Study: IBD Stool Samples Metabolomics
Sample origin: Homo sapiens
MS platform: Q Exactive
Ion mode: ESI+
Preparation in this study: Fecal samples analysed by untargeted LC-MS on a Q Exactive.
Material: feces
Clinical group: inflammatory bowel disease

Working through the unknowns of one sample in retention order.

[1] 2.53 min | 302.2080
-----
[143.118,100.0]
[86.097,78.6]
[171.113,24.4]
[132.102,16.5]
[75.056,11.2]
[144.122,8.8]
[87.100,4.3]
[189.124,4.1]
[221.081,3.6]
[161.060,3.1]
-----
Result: [M+H]+ of C14H27N3O4; a weak lead is Gly-Leu-Ile, CCC(C)C(NC(=O)C(CC(C)C)NC(=O)CN)C(=O)O or something close to it. (p = 0.50).
Possible structures for C14H27N3O4 [M+H]+ (probability): Gly-Ile-Ile, CCC(C)C(NC(=O)C(NC(=O)CN)C(C)CC)C(=O)O 17%; Gly-Leu-Ile, CCC(C)C(NC(=O)C(CC(C)C)NC(=O)CN)C(=O)O 5%; Gly-Ile-Leu, CCC(C)C(NC(=O)CN)C(=O)NC(CC(C)C)C(=O)O 4%; not listed 74%
Peaks: 75.056 = C2H7N2O+; 86.097 = C5H12N+; 132.102 = C6H14NO2+; 143.118 = C7H15N2O+; 171.113 = C8H15N2O2+; 189.124 = C8H17N2O3+

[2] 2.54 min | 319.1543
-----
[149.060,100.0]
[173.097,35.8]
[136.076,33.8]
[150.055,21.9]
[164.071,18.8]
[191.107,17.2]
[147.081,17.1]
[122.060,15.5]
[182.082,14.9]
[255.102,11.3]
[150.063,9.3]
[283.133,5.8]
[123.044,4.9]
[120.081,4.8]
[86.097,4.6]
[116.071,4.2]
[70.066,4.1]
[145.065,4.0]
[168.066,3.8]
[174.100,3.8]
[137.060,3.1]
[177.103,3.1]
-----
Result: C18H23O5+; most likely C18H22O5 as [M+H]+. No structure assigned. (p = 0.74).
Peaks: 123.044 = C7H7O2+; 147.081 = C10H11O+; 149.060 = C9H9O2+; 173.097 = C12H13O+; 191.107 = C12H15O2+; 255.102 = C16H15O3+ (C2H8O2 lost); 283.133 = C18H19O3+ (2 H2O lost)

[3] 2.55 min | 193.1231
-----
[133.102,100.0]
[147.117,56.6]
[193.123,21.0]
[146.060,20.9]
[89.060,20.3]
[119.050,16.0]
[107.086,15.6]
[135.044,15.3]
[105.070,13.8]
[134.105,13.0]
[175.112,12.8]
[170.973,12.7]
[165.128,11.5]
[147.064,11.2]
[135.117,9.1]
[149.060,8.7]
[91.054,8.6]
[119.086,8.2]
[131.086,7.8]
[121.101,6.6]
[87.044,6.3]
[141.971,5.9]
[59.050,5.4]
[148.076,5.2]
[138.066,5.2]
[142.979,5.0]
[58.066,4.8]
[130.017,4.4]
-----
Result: Likely Jasmonic acid, CCC=CCC1C(=O)CCC1CC(=O)O (C12H18O3, [M+H-H2O]+). (p = 0.72).
Possible structures for C12H18O3 [M+H-H2O]+ (probability): Jasmonic acid, CCC=CCC1C(=O)CCC1CC(=O)O 72%; not listed 28%
Peaks: 59.050 = C3H7O+; 87.044 = C4H7O2+; 91.054 = C7H7+; 105.070 = C8H9+ (C4H8O2 lost); 107.086 = C8H11+ (C4H6O2 lost); 119.050 = C8H7O+ (C4H10O lost); 119.086 = C9H11+ (C3H6O2 lost); 121.101 = C9H13+ (C3H4O2 lost); 131.086 = C10H11+ (C2H6O2 lost); 133.102 = C10H13+ (C2H4O2 lost); 135.044 = C8H7O2+ (C4H10 lost); 135.117 = C10H15+ (C2H2O2 lost); 147.117 = C11H15+ (CH2O2 lost); 149.060 = C9H9O2+ (C3H8 lost); 165.128 = C11H17O+ (CO lost); 175.112 = C12H15O+ (H2O lost); 193.123 = C12H17O2+ (precursor)

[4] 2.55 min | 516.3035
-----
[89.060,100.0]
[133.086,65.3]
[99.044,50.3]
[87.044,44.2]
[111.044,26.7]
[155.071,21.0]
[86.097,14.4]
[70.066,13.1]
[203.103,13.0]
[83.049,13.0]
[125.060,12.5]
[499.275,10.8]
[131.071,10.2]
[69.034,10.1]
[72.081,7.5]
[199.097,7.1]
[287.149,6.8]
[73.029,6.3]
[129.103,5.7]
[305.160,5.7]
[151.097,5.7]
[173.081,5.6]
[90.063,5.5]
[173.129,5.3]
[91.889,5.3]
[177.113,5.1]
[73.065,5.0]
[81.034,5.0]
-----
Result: Best ion formula, uncertain: C22H46NO12+. (p = 0.69).
Possible structures for C22H42O12 [M+NH4]+ (probability): OCCOCCOCCOCCOC1COC2C(OCCOCCOCCOCCO)COC12 28%; O=C(CCCCC(=O)OCCOCCOCCOCCO)OCCOCCOCCOCCO 6%; OCCOCCOCCOCCOCCOC1COC2C(OCCOCCOCCO)COC12 (in silico) 3%; not listed 63%
Peaks: 69.034 = C4H5O+; 73.029 = C3H5O2+; 73.065 = C4H9O+; 81.034 = C5H5O+; 83.049 = C5H7O+; 87.044 = C4H7O2+; 89.060 = C4H9O2+; 99.044 = C5H7O2+; 111.044 = C6H7O2+; 125.060 = C7H9O2+; 131.071 = C6H11O3+; 133.086 = C6H13O3+; 151.097 = C6H15O4+; 155.071 = C8H11O3+; 173.081 = C8H13O4+; 177.113 = C8H17O4+; 199.097 = C10H15O4+; 499.275 = C22H43O12+ (NH3 lost)

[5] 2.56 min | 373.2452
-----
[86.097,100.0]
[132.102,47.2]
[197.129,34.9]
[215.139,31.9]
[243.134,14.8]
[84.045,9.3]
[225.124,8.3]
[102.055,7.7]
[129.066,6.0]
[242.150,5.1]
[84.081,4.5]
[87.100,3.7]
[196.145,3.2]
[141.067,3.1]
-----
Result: [M+H]+ of C17H32N4O5; a weak lead is Gln-Leu-Ile, CCC(C)C(NC(=O)C(CC(C)C)NC(=O)C(N)CCC(N)=O)C(=O)O or something close to it. (p = 0.51).
Peaks: 84.045 = C4H6NO+; 84.081 = C5H10N+; 86.097 = C5H12N+; 102.055 = C4H8NO2+; 129.066 = C5H9N2O2+; 132.102 = C6H14NO2+; 197.129 = C10H17N2O2+; 215.139 = C10H19N2O3+; 225.124 = C11H17N2O3+; 242.150 = C11H20N3O3+; 243.134 = C11H19N2O4+

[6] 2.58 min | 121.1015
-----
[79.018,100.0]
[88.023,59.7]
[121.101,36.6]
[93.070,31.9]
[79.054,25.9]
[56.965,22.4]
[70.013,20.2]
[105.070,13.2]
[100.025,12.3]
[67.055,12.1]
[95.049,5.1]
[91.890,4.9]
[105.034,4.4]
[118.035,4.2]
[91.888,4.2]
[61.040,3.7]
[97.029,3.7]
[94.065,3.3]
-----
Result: Composition C9H13+; not identified further. May be an in-source fragment. Much of the strong signal is not assigned to this ion.

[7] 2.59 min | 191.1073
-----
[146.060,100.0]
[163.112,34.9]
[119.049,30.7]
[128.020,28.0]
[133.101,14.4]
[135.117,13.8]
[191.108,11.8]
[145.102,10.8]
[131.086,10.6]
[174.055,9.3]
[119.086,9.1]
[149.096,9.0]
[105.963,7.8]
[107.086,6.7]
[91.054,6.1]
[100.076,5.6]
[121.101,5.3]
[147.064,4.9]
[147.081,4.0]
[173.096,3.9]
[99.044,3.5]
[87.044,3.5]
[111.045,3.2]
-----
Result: Composition C12H15O2+; not identified further. Much of the strong signal is not assigned to this ion.

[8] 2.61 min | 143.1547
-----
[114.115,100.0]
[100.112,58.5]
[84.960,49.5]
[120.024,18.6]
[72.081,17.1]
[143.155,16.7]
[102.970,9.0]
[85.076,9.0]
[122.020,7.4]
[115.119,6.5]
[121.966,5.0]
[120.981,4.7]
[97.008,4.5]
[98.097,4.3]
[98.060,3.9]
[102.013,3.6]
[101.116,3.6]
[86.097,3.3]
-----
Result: C8H19N2+; most likely C8H18N2 as [M+H]+. No structure assigned. (p = 0.74).
Peaks: 72.081 = C4H10N+ (C4H9N lost); 85.076 = C4H9N2+ (C4H10 lost); 98.097 = C6H12N+ (C2H7N lost); 100.112 = C6H14N+ (C2H5N lost); 143.155 = C8H19N2+ (precursor)

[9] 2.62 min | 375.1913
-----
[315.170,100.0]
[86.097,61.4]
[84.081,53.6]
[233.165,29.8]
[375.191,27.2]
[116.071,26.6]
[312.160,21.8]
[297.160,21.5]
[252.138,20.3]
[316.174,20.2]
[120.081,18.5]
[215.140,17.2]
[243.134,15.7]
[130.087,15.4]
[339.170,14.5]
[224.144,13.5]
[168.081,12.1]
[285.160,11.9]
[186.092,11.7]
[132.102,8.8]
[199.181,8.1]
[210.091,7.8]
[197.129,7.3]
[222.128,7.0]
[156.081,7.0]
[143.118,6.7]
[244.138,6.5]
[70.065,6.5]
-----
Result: C20H27N2O5+; most likely C20H26N2O5 as [M+H]+. No structure assigned. A better scan would help confirm this. (p = 0.83).
Peaks: 70.065 = C4H8N+; 84.081 = C5H10N+; 86.097 = C5H12N+; 116.071 = C5H10NO2+; 120.081 = C8H10N+; 130.087 = C6H12NO2+; 132.102 = C6H14NO2+; 143.118 = C7H15N2O+; 156.081 = C11H10N+; 168.081 = C12H10N+; 186.092 = C12H12NO+; 197.129 = C10H17N2O2+; 210.091 = C14H12NO+; 215.140 = C10H19N2O3+; 222.128 = C16H16N+; 224.144 = C16H18N+; 233.165 = C14H21N2O+; 243.134 = C11H19N2O4+; 252.138 = C17H18NO+; 285.160 = C17H21N2O2+ (C3H6O3 lost); 297.160 = C18H21N2O2+ (C2H6O3 lost); 312.160 = C19H22NO3+ (CH5NO2 lost); 315.170 = C18H23N2O3+ (C2H4O2 lost); 375.191 = C20H27N2O5+ (precursor)

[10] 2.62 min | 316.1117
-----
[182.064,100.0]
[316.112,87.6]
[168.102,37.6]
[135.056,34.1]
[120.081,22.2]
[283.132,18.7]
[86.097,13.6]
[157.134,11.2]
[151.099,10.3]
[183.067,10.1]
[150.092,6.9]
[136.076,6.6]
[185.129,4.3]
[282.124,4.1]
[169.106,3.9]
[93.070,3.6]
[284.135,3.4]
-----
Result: Likely 5-O-Desmethyl Omeprazole Sulfide, COc1c(C)cnc(CSc2nc3ccc(O)cc3[nH]2)c1C (C16H17N3O2S, [M+H]+). (p = 0.77).
Possible structures for C16H17N3O2S [M+H]+ (probability): 5-O-Desmethyl Omeprazole Sulfide, COc1c(C)cnc(CSc2nc3ccc(O)cc3[nH]2)c1C 77%; not listed 23%
Peaks: 86.097 = C5H12N+; 120.081 = C8H10N+; 135.056 = C7H7N2O+ (piece *c1nc2ccc(O)cc2[nH]1); 136.076 = C8H10NO+ (piece *c1ncc(C)c(OC)c1C); 150.092 = C9H12NO+ (piece *Cc1ncc(C)c(OC)c1C); 151.099 = C9H13NO+•; 168.102 = C9H14NO2+; 182.064 = C9H12NOS+ (piece *SCc1ncc(C)c(OC)c1C); 282.124 = C16H16N3O2+ (H2S lost); 283.132 = C16H17N3O2+•; 316.112 = C16H18N3O2S+ (precursor)

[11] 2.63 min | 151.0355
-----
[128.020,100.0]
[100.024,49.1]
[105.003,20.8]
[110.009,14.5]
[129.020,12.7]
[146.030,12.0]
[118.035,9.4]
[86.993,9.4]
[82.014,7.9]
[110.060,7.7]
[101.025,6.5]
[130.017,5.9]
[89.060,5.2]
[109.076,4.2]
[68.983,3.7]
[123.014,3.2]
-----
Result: Probably not a sample metabolite as such: magnesium adduct ion, MgC5H7N2O2+. (p = 0.79)

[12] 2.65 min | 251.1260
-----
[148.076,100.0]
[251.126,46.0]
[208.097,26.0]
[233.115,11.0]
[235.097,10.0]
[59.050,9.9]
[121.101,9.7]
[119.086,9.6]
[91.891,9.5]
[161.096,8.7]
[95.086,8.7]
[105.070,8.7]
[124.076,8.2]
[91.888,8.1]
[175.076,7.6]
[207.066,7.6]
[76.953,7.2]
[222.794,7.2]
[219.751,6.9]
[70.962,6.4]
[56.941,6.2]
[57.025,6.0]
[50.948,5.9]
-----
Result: Composition C12H20NaO4+; not identified further. This ion alone may not settle the call. Much of the strong signal is not assigned to this ion.

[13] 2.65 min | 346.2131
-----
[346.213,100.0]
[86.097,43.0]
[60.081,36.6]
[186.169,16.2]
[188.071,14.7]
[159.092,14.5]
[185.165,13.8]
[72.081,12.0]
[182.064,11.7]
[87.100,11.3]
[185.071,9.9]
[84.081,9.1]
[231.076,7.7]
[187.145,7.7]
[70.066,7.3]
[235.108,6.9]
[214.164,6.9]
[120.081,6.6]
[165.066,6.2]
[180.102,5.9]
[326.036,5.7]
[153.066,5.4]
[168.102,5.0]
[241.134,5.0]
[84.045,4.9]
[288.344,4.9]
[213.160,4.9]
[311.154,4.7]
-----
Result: C19H28N3O3+; most likely C19H28N3O3 as [M]+. No structure assigned. A better scan would help confirm this. (p = 0.86).
Possible structures for C19H28N3O3 [M]+ (probability): CC(C)C(C(=O)NC(Cc1c[nH]c2ccccc12)C(=O)O)[N+](C)(C)C (in silico) 12%; not listed 88%
Peaks: 60.081 = C3H10N+; 70.066 = C4H8N+; 72.081 = C4H10N+; 84.045 = C4H6NO+; 84.081 = C5H10N+; 86.097 = C5H12N+; 120.081 = C8H10N+; 153.066 = C7H9N2O2+; 159.092 = C10H11N2+; 165.066 = C8H9N2O2+; 168.102 = C9H14NO2+; 180.102 = C10H14NO2+; 185.071 = C11H9N2O+; 185.165 = C10H21N2O+; 187.145 = C9H19N2O2+; 188.071 = C11H10NO2+; 213.160 = C11H21N2O2+; 231.076 = C12H11N2O3+; 235.108 = C12H15N2O3+; 241.134 = C15H17N2O+; 346.213 = C19H28N3O3+ (precursor)

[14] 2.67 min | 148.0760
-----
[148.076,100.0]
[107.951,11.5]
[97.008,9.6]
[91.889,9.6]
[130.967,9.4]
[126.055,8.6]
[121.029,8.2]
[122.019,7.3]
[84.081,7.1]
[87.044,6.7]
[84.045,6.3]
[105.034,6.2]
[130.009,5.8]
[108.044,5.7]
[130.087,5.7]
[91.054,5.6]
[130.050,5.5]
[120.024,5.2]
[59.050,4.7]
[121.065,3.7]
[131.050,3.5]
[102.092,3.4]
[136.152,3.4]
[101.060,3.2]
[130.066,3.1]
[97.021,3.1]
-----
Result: Best ion formula, uncertain: C9H10NO+. A better scan would help confirm this.

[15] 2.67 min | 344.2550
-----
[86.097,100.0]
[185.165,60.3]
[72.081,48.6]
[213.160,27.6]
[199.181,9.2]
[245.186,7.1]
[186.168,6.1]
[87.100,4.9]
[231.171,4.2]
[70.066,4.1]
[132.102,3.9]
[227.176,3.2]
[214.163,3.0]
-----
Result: [M+H]+ of C17H33N3O4; a weak lead is Val-Leu-Ile, CCC(C)C(NC(=O)C(CC(C)C)NC(=O)C(N)C(C)C)C(=O)O or something close to it. Class: Polypeptides. (p = 0.52).
Possible structures for C17H33N3O4 [M+H]+ (probability): Val-Ile-Ile, CCC(C)C(NC(=O)C(NC(=O)C(N)C(C)C)C(C)CC)C(=O)O 6%; Val-Ile-Leu, CCC(C)C(NC(=O)C(N)C(C)C)C(=O)NC(CC(C)C)C(=O)O 4%; Val-Leu-Ile, CCC(C)C(NC(=O)C(CC(C)C)NC(=O)C(N)C(C)C)C(=O)O 3%; not listed 87%
Peaks: 70.066 = C4H8N+; 72.081 = C4H10N+; 86.097 = C5H12N+; 185.165 = C10H21N2O+; 199.181 = C11H23N2O+; 213.160 = C11H21N2O2+; 231.171 = C11H23N2O3+; 245.186 = C12H25N2O3+ (C5H9NO lost)

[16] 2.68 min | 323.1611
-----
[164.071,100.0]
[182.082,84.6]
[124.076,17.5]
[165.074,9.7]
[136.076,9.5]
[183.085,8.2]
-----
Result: Best ion formula, uncertain: C16H23N2O5+. (p = 0.51).
Peaks: 124.076 = C7H10NO+; 136.076 = C8H10NO+; 164.071 = C9H10NO2+; 182.082 = C9H12NO3+

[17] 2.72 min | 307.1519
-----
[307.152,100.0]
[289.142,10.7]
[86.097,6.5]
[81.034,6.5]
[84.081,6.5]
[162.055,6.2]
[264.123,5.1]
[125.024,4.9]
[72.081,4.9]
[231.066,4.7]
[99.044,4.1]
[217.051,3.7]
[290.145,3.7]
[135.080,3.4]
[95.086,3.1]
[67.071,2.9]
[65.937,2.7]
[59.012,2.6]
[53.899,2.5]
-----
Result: Losses from the precursor: H2O to 289.142. Fragments with one fitting formula: 135.080 C9H11O+, 125.024 C6H5O3+, 99.044 C5H7O2+, 95.086 C7H11+, 86.097 C5H12N+, 84.081 C5H10N+, 81.034 C5H5O+, 72.081 C4H10N+.

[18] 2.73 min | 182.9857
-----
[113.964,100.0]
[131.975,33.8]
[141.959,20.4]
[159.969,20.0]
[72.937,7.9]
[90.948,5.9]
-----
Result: Reads as inorganic or metal-containing ion. (p = 0.80)

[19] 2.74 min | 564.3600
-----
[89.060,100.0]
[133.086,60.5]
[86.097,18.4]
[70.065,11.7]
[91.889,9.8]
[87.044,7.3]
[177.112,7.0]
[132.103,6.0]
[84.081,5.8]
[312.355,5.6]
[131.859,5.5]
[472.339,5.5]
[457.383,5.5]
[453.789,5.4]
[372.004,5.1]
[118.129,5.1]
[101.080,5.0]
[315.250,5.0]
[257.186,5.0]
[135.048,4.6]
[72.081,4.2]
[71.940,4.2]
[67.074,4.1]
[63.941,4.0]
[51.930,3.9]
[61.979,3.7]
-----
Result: Likely dodecaethylene glycol, OCCOCCOCCOCCOCCOCCOCCOCCOCCOCCOCCOCCO (C24H50O13, [M+NH4]+). (p = 0.83).
Possible structures for C24H50O13 [M+NH4]+ (probability): dodecaethylene glycol, OCCOCCOCCOCCOCCOCCOCCOCCOCCOCCOCCOCCO 83%; not listed 17%
Peaks: 87.044 = C4H7O2+; 89.060 = C4H9O2+ (piece *CCOCCO); 133.086 = C6H13O3+ (piece *CCOCCOCCO); 177.112 = C8H17O4+ (piece *CCOCCOCCOCCO)
